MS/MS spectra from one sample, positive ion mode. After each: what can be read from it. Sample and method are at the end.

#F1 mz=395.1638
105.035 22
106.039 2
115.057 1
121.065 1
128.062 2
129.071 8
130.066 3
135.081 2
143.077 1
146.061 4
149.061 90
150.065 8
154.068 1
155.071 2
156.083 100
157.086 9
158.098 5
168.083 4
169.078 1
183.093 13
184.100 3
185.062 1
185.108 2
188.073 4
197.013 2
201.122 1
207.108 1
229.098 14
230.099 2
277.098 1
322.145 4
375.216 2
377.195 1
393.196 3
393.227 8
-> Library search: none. Formula candidates: C22H23N2O5+ (score 0.14, explains 93%). Fragments with one fitting formula: 156.083 C11H10N+, 129.071 C10H9+. RT = 4.3 min

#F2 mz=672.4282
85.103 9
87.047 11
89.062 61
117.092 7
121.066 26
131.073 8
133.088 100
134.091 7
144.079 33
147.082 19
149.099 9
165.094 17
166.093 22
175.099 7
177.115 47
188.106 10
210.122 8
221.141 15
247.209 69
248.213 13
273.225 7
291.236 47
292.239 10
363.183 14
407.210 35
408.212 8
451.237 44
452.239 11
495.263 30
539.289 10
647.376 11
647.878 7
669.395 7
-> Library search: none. No confident formula. Fragments with one fitting formula: 89.062 C4H9O2+, 85.103 C6H13+. Commonly read as 89.062 (polyethylene glycol unit), though other structures fit. RT = 7.0 min

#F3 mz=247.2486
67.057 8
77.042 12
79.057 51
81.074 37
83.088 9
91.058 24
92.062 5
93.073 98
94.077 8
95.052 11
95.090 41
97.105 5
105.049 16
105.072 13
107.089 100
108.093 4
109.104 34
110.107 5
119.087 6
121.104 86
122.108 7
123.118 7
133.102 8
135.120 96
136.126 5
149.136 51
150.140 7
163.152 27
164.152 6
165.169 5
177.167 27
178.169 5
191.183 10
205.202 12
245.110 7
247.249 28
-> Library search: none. No confident formula. Losses from the precursor: C3H6 to 205.202. RT = 7.2 min

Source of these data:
Source: Homo sapiens
Instrument: maXis
Preparation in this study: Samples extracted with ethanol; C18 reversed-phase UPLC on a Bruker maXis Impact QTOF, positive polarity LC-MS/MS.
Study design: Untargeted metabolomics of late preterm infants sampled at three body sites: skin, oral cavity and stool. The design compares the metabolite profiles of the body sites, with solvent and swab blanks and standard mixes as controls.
Material: feces
Clinical group: healthy late preterm infant
Method: C18 RP-UPLC maXis Impact positive mode
Accession: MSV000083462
